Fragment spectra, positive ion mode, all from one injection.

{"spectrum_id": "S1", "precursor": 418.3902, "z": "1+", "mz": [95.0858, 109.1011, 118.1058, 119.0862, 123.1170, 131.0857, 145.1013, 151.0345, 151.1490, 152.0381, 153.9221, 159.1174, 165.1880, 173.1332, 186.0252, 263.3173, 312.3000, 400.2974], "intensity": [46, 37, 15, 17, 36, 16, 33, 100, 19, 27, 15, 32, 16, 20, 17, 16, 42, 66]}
Fragments with one fitting formula: 173.1332 C13H17+, 159.1174 C12H15+, 151.1490 C11H19+, 145.1013 C11H13+, 131.0857 C10H11+, 123.1170 C9H15+, 119.0862 C9H11+, 109.1011 C8H13+, 95.0858 C7H11+. No confident formula. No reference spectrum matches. tR 777 s.

{"spectrum_id": "S2", "precursor": 492.4037, "z": "1+", "mz": [270.2440, 298.2754, 492.4042], "intensity": [42, 100, 90], "assignment": ["C16H32NO2+", "C18H36NO2+", "C28H55NNaO4+ (precursor)"]}
Tentative composition C28H55NNaO4+. This ion alone may not settle the call. Confidence 0.72. tR 778 s.

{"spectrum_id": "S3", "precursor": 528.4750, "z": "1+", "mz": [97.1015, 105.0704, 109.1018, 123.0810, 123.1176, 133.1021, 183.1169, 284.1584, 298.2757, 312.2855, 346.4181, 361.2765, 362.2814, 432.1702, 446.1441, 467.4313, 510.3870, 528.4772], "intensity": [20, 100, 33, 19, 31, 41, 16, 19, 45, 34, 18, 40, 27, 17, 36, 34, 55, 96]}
Fragments with one fitting formula: 133.1021 C10H13+, 123.1176 C9H15+, 123.0810 C8H11O+, 109.1018 C8H13+, 105.0704 C8H9+, 97.1015 C7H13+. No confident formula. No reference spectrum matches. tR 779 s.

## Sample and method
Organism: Homo sapiens
MS platform: LTQ Orbitrap Velos
Study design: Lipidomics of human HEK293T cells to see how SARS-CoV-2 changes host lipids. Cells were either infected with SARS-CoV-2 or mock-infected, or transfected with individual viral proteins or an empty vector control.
Treatment: SARS-CoV-2 infection (USA-WA1/2020)
Strain: HEK293T-ACE2
Material: cells
Time: 24 h
Study: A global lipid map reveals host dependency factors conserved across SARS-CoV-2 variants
